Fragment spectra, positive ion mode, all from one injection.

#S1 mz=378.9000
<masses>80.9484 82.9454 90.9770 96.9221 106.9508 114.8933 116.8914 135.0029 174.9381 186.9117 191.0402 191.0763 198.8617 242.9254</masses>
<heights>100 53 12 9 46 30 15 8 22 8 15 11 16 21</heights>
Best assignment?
Likely inorganic or metal-containing ion. RT = 0.3 min

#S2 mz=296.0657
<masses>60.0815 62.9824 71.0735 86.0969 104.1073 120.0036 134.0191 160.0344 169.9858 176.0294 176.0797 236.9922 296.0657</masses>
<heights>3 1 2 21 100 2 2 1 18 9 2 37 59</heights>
<ann>"" "" "" "C5H12N+" "C5H14NO+ choline" "" "" "" "" "" "" "C5H11KO6P+ (piece *CCOP(=O)([O-])OCC(O)CO)" "C8H20KNO6P+ (precursor)"</ann>
What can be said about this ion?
[M+K]+ of C8H20NO6P, probably Glycero-3-phosphocholine, C[N+](C)(C)CCOP(=O)([O-])OCC(O)CO. RT = 0.3 min.
Chance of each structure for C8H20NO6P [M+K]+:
- Glycero-3-phosphocholine, C[N+](C)(C)CCOP(=O)([O-])OCC(O)CO 0.79
- other 0.21

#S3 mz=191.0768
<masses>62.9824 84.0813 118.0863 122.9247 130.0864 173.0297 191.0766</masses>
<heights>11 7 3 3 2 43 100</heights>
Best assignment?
Unknown. RT = 0.3 min

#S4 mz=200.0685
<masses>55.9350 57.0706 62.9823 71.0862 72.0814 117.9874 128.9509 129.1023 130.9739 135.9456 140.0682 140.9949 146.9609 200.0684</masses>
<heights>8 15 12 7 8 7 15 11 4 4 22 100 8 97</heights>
<ann>"" "C4H9+" "" "C5H11+" "C4H10N+" "" "" "" "" "" "" "C4H6KO3+ (loss of C3H9N)" "" "C7H15KNO3+ (precursor)"</ann>
Which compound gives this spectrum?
Likely formula C7H15NO3 ([M+K]+, ion C7H15KNO3+). Another ion of the same compound would help confirm this. RT = 0.3 min

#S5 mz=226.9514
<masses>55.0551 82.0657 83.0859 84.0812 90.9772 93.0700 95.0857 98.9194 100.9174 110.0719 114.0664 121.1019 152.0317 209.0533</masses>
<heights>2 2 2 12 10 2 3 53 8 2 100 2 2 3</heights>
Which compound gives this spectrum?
Likely inorganic or metal-containing ion. A better scan would help confirm this. RT = 0.3 min

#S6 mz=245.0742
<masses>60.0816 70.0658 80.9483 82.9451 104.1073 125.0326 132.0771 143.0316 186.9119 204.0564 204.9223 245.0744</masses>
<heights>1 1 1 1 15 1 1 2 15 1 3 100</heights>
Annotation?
Unassigned. RT = 0.3 min

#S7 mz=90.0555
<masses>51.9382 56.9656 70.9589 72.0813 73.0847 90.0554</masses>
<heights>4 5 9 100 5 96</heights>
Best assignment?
The ion is C3H8NO2+. A better scan would help confirm this. RT = 0.3 min

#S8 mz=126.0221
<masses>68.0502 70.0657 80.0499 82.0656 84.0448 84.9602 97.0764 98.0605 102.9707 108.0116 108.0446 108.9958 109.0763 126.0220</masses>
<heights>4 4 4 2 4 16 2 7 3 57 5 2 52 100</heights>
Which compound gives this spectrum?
Best structure, with high confidence: Taurine, NCCS(=O)(=O)O (C2H7NO3S, [M+H]+). RT = 0.3 min

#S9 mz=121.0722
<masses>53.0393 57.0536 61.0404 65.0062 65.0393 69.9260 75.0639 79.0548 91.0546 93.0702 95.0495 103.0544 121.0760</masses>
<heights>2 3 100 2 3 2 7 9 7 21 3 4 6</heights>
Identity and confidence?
Ion formula probably C2H9N4O2+. RT = 0.4 min

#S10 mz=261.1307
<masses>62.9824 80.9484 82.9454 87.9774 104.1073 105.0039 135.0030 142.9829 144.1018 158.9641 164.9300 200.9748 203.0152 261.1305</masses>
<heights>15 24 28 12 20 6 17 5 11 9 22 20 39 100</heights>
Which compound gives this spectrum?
The ion is C10H22NaO6+. Another ion of the same compound would help confirm this. Some main peaks are unassigned, so the spectrum may be mixed. RT = 0.4 min

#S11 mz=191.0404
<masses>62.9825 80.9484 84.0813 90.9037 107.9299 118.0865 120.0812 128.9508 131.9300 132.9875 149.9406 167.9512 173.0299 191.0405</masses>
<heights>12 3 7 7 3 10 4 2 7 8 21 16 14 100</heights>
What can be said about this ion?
Precursor loses H2O to 173.0299. RT = 0.4 min

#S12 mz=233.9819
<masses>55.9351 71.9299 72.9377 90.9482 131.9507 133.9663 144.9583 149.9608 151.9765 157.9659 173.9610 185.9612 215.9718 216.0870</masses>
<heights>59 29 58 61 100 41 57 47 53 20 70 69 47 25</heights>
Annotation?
Likely inorganic or metal-containing ion. RT = 0.4 min

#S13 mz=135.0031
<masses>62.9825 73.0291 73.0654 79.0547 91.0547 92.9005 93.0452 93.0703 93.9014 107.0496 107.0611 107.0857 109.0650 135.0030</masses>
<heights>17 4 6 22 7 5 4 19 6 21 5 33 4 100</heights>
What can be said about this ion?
No annotation. RT = 0.4 min

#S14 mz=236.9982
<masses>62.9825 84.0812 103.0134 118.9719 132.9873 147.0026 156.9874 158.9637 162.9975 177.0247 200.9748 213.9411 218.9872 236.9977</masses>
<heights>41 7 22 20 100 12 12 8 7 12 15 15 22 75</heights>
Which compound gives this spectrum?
Likely inorganic or metal-containing ion. A better scan would help confirm this. RT = 0.4 min

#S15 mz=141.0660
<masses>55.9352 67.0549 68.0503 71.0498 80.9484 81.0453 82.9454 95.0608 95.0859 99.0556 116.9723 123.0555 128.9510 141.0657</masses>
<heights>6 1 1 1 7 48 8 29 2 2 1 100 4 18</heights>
<ann>"" "" "" "" "" "C4H5N2+ (loss of C2H4O2)" "" "C5H7N2+ (loss of CH2O2)" "" "" "" "C6H7N2O+ (loss of H2O)" "" "C6H9N2O2+ (precursor)"</ann>
Best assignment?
[M+H]+ of C6H8N2O2; best candidate, uncertain: imidazole propionate, O=C(O)CCc1c[nH]cn1. Likely class: Azoles. RT = 0.4 min.
Chance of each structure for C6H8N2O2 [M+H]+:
- imidazole propionate, O=C(O)CCc1c[nH]cn1 0.53
- 2-(1,2-dihydropyrazin-2-yl)acetic acid, O=C(O)CC1C=NC=CN1 0.05
- other 0.42

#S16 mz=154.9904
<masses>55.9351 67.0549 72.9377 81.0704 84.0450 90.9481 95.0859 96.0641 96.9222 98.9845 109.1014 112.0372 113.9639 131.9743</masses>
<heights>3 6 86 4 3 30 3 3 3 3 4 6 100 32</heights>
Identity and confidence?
Likely inorganic or metal-containing ion. RT = 0.4 min

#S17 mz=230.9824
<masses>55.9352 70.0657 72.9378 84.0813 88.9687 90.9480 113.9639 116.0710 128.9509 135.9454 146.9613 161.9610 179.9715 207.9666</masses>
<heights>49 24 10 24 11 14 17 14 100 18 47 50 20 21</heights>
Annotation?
Likely inorganic or metal-containing ion. RT = 0.4 min

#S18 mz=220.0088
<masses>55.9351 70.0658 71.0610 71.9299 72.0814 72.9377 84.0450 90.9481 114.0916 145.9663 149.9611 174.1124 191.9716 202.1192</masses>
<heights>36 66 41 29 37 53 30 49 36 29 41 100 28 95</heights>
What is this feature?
Reads as iron adduct ion (FeC6H14NO2S+). RT = 0.4 min

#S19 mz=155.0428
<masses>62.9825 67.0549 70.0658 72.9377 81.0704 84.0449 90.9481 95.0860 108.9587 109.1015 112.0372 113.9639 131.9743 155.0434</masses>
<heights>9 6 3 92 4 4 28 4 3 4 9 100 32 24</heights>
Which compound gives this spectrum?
Ion formula probably C4H8N2NaO3+. Some main peaks are unassigned, so the spectrum may be mixed. RT = 0.4 min

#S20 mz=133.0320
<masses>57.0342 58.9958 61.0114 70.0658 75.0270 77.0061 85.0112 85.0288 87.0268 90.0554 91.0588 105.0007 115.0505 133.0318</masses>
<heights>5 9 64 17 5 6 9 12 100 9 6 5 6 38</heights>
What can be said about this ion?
Precursor loses CH2O2 to 87.0268, CH4S to 85.0288. Fragments with one fitting formula: 85.0288 C4H5O2+, 57.0342 C3H5O+. RT = 0.4 min

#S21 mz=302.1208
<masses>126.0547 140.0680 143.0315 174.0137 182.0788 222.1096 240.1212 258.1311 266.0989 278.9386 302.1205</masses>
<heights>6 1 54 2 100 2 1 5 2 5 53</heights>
<ann>"C6H8NO2+" "" "C4H8NaO4+" "" "C7H13NNaO3+" "" "" "C10H21NNaO5+ (loss of CO2)" "" "" "C11H21NNaO7+ (precursor)"</ann>
Annotation?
Likely formula C11H21NO7 ([M+Na]+, ion C11H21NNaO7+). A better scan would help confirm this. RT = 0.4 min.
Chance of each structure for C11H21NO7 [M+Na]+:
- CC(C)C(NC(C=O)C(O)C(O)C(O)CO)C(=O)O 0.11
- N-(1-deoxy-fructopyranos-1-yl)-valine betaine, CC(C)C(NCC1(O)OCC(O)C(O)C1O)C(=O)O 0.04
- other 0.85

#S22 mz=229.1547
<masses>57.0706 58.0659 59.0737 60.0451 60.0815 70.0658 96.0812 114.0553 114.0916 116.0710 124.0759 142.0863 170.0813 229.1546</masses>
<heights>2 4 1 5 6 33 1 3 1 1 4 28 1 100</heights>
<ann>"C4H9+" "C3H8N+" "" "C2H6NO+" "C3H10N+" "C4H8N+" "" "C5H8NO2+" "C6H12NO+" "" "C7H10NO+" "C7H12NO2+ (loss of C4H9NO)" "" "C11H21N2O3+ (precursor)"</ann>
Annotation?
[M]+ of C11H21N2O3; best candidate, uncertain: Tmap, CC(C(=O)N1CCCC1C(=O)[O-])[N+](C)(C)C. Likely class: Carboxylic acids and derivatives. RT = 0.4 min.
Chance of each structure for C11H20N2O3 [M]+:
- Tmap, CC(C(=O)N1CCCC1C(=O)[O-])[N+](C)(C)C 0.69
- other 0.31

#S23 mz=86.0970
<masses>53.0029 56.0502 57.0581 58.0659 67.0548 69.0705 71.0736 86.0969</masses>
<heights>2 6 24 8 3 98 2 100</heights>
<ann>"" "C3H6N+ (loss of C2H6)" "" "C3H8N+ (loss of C2H4)" "" "C5H9+ (loss of NH3)" "" "C5H12N+ (precursor)"</ann>
What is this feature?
Likely formula C5H11N ([M+H]+, ion C5H12N+). RT = 0.5 min

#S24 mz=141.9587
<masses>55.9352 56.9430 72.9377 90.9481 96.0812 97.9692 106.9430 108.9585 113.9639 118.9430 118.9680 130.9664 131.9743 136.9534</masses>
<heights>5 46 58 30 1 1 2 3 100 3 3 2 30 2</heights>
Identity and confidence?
Likely inorganic or metal-containing ion. RT = 0.5 min

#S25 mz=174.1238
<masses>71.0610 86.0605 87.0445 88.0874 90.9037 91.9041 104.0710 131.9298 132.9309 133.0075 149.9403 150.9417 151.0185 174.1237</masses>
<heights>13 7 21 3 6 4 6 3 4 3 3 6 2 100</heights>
<ann>"C3H7N2+" "C4H8NO+ (loss of C3H8N2O)" "C4H7O2+ (loss of C3H9N3)" "C3H10N3+ (loss of C4H6O2)" "" "" "C4H10NO2+ (loss of C3H6N2)" "" "" "" "" "" "" "C7H16N3O2+ (precursor)"</ann>
Best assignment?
Likely formula C7H15N3O2 ([M+H]+, ion C7H16N3O2+). RT = 0.5 min.
Chance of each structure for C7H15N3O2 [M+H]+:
- 4-[[amino(dimethylamino)methylidene]amino]butanoic acid, CN(C)C(N)=NCCCC(=O)O 0.16
- CN=C(NC)NCCCC(=O)O (in silico) 0.14
- other 0.70

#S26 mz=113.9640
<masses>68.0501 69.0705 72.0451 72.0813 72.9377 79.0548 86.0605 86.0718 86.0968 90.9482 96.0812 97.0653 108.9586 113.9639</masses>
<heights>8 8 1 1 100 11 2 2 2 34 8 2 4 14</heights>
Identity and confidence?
Reads as iron adduct ion (FeC2H4NO+). RT = 0.5 min

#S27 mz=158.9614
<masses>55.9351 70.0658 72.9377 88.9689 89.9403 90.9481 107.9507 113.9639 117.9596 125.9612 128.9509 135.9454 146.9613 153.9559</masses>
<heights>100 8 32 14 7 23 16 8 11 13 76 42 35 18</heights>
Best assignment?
Likely inorganic or metal-containing ion. RT = 0.5 min

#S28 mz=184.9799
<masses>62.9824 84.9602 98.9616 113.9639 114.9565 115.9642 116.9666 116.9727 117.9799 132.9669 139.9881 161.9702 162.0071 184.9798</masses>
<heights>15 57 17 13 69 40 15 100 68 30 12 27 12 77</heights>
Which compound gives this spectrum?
Likely inorganic or metal-containing ion. RT = 0.5 min

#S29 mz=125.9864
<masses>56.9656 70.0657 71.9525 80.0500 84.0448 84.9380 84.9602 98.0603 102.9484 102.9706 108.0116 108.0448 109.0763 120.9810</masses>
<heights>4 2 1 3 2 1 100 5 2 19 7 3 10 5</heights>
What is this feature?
Reads as calcium adduct ion (CaC3H4NO2+). RT = 0.5 min

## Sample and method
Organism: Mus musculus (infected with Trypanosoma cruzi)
MS platform: Q Exactive
Study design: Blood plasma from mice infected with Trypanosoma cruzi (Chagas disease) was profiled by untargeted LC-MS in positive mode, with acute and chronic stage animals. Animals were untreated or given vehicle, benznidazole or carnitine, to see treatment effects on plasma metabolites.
Method: polar C18, positive mode, Q Exactive
Latitude and longitude as deposited: 35.19 N, 97.44 W
Treatment: benznidazole
Material: blood plasma
Extract: methanol (100%)
Health: acute Chagas disease
Title: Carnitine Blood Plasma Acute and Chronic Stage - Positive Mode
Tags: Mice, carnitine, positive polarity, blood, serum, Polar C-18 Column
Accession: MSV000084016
